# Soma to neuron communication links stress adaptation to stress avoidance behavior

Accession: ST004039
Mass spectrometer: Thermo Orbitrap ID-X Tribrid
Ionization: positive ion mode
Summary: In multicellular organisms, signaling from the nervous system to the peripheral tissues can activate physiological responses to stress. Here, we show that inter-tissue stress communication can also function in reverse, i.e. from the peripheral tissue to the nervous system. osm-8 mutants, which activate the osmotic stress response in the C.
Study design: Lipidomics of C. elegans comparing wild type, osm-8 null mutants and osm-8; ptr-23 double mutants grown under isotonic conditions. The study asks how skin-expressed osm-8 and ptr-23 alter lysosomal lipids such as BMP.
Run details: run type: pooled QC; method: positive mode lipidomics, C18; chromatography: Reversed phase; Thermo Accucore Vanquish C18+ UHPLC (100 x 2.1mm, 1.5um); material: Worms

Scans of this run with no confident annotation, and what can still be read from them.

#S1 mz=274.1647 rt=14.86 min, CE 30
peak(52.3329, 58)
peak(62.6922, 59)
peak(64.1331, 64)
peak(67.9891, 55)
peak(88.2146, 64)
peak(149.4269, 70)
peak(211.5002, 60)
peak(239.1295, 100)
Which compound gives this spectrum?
Best ion formula, uncertain: C13H24NO5+. This scan alone may not settle the call.

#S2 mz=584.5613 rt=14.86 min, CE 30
peak(76.9527, 26)
peak(88.1121, 100) C5H14N+
peak(89.0596, 59)
peak(133.0860, 52)
peak(461.8172, 23)
peak(581.3373, 25)
What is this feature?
Ion C36H74NO4+, likely [M+H]+ of C36H73NO4; structure open. This scan alone may not settle the call.

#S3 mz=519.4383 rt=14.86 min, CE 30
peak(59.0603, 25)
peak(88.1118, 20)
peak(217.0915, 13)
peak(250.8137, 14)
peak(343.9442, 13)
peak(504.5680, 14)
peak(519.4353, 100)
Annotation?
The ion is C31H60NaO4+. Another ion of the same compound would help confirm this.

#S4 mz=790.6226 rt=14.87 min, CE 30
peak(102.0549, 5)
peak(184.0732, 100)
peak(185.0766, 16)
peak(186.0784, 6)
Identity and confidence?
Probably PC 36:1, C44H86NO8P, as [M+H]+. What was isolated is the M+2 isotope of that ion. The spectrum may be mixed.

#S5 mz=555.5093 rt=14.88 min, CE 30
peak(59.0604, 100) C2H7N2+
peak(71.9726, 40)
peak(72.0083, 40) C2H2NO2+
peak(89.0595, 49)
peak(126.0169, 40)
peak(329.9672, 35)
What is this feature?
Best ion formula, uncertain: C33H67N2O4+. Another ion of the same compound would help confirm this.

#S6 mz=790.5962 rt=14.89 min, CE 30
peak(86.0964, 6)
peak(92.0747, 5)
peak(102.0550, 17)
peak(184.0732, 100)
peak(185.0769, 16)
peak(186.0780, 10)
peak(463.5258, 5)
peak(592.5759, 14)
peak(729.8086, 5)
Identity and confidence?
Small ions: 102.0550 C4H8NO2+, 86.0964 C5H12N+. No confident formula. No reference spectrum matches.

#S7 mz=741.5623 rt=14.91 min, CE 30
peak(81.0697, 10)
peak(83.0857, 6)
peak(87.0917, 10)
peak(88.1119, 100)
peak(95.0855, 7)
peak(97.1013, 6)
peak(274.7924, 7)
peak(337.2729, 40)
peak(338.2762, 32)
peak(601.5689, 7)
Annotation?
The ion is C42H79NO7P+. What was isolated is the M+1 isotope of that ion.

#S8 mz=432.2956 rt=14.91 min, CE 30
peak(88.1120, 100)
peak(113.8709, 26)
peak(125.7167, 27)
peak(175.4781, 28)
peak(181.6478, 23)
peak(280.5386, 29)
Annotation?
Best ion formula, uncertain: C22H42NO7+. This scan alone may not settle the call. Some main peaks are unassigned, so the spectrum may be mixed. The spectrum may be mixed.

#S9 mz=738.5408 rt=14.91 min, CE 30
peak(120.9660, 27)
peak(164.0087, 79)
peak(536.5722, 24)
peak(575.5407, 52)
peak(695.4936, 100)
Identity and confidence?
Best ion formula, uncertain: C40H78NNaO7P+. This scan alone may not settle the call.

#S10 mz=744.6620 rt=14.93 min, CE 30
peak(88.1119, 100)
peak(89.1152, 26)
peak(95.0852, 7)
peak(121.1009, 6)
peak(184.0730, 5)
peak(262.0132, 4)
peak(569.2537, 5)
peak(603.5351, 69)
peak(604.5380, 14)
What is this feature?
Small ions: 121.1009 C9H13+, 95.0852 C7H11+, 88.1119 C5H14N+. Tentative formulas, best first: C44H91NO5P+ (72% of fragment height). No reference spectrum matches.

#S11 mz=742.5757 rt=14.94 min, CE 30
peak(88.1120, 100) C5H14N+
Annotation?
Best ion formula, uncertain: C42H81NO7P+. The spectrum may be mixed.

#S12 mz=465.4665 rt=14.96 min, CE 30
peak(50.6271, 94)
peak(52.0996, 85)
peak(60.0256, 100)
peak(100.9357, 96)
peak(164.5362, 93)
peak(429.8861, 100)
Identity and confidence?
Best ion formula, uncertain: C31H61O2+. This scan alone may not settle the call. Some main peaks are unassigned, so the spectrum may be mixed.

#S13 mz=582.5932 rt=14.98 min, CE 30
peak(86.0844, 13)
peak(88.1120, 15) C5H14N+
peak(101.1146, 12)
peak(222.2239, 15)
peak(281.2951, 38) C18H37N2+
peak(282.2783, 100) C18H36NO+
peak(299.3052, 67) C18H39N2O+
peak(537.5343, 35) C34H69N2O2+ (loss of C2H7N)
Best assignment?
[M+NH4]+ of C36H72N2O2; a weak lead is N-[2-(hexadecanoylamino)ethyl]octadecanamide, CCCCCCCCCCCCCCCCCC(=O)NCCNC(=O)CCCCCCCCCCCCCCC or something close to it.
Candidates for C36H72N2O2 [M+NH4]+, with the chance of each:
N-[2-(hexadecanoylamino)ethyl]octadecanamide, CCCCCCCCCCCCCCCCCC(=O)NCCNC(=O)CCCCCCCCCCCCCCC: 63%
none of these: 37%

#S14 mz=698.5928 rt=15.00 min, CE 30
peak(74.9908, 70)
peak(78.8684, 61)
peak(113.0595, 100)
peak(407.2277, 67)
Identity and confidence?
Best ion formula, uncertain: C41H80NO7+. This scan alone may not settle the call. Some main peaks are unassigned, so the spectrum may be mixed.

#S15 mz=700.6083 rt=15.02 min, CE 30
peak(83.0488, 15) C5H7O+
peak(88.1121, 30)
peak(97.0639, 11) C6H9O+
peak(101.0596, 12) C5H9O2+
peak(113.0593, 100) C6H9O2+
peak(123.0814, 11)
peak(137.0582, 10)
peak(173.0809, 59) C8H13O4+
What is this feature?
The ion is C41H82NO7+. This scan alone may not settle the call.
